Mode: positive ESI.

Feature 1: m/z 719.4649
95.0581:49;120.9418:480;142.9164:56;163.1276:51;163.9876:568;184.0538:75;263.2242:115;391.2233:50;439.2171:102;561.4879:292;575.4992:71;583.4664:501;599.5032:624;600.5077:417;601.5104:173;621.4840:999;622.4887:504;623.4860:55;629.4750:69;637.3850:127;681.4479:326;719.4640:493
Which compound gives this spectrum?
Losses from the precursor: H3PO4 to 621.4840. Main product ions: 621.4840 C39H66NaO4+, 599.5032 C37H68NaO4+. Likely the lipid PA 36:4 (C39H69O8P, [M+Na]+). tR 6.0 min.

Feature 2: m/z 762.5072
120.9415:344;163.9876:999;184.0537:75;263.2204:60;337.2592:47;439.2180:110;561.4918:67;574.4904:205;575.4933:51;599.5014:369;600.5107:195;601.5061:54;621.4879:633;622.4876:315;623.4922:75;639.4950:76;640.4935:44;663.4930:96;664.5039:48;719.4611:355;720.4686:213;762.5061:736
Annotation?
Losses from the precursor: C2H8NO4P to 621.4879. Likely the lipid PE 36:4 (C41H74NO8P, [M+Na]+). This ion alone may not settle the call. tR 6.1 min.

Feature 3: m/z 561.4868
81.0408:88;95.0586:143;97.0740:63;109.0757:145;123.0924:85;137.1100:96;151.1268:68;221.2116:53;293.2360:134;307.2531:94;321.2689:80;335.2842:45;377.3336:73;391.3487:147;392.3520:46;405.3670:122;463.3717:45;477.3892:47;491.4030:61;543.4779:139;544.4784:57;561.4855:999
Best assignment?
Low-mass fragments fit 123.0924 C7H11N2+, 109.0757 C6H9N2+. No formula scored well. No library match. tR 6.1 min.

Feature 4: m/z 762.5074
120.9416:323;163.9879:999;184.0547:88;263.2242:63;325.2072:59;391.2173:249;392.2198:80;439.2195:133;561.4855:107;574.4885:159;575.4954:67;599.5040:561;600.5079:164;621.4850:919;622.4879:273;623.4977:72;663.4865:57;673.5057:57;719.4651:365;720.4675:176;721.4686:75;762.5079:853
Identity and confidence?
Losses from the precursor: C2H8NO4P to 621.4850. Likely the lipid PE 36:4 (C41H74NO8P, [M+Na]+). This ion alone may not settle the call. tR 6.0 min.

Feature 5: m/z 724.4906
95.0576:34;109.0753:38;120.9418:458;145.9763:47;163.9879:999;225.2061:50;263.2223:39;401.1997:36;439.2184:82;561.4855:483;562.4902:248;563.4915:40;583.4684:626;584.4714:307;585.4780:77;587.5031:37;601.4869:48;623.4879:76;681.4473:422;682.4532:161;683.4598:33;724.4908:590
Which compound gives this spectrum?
Losses from the precursor: C2H8NO4P to 583.4684. Ion formula probably C38H72NNaO8P+. tR 6.1 min.

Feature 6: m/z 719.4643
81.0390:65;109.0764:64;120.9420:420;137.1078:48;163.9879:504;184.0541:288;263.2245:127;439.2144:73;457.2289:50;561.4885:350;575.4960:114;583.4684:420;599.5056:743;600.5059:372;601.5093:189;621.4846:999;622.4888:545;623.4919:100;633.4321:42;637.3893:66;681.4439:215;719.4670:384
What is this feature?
Losses from the precursor: H3PO4 to 621.4846. Fragment formulas: 681.4439 C36H67NaO8P+, 621.4846 C39H66NaO4+, 583.4684 C36H64NaO4+, 561.4885 C36H65O4+. Likely the lipid PA 36:4 (C39H69O8P, [M+Na]+). tR 6.1 min.

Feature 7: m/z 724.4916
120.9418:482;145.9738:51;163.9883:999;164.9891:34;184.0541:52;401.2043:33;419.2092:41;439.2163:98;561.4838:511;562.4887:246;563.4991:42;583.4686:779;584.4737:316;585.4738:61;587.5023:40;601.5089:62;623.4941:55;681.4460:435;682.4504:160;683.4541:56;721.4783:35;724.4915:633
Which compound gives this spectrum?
Losses from the precursor: C2H8NO4P to 583.4686. Assigned ions: 681.4460 C36H67NaO8P+, 561.4838 C34H66NaO4+. Ion formula probably C38H72NNaO8P+. tR 6.0 min.

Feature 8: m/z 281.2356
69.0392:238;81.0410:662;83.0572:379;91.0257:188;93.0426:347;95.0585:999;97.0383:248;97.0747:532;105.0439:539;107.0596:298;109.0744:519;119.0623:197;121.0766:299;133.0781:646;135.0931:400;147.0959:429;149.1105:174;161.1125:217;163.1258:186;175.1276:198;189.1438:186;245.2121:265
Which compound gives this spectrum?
No formula scored well. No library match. tR 6.0 min.

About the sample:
Species: Fistulina hepatica
Acquired on: impact HD
Run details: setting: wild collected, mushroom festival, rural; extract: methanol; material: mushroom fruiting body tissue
Title: Mount Pisgah Mushrooms 2019 Samples
MassIVE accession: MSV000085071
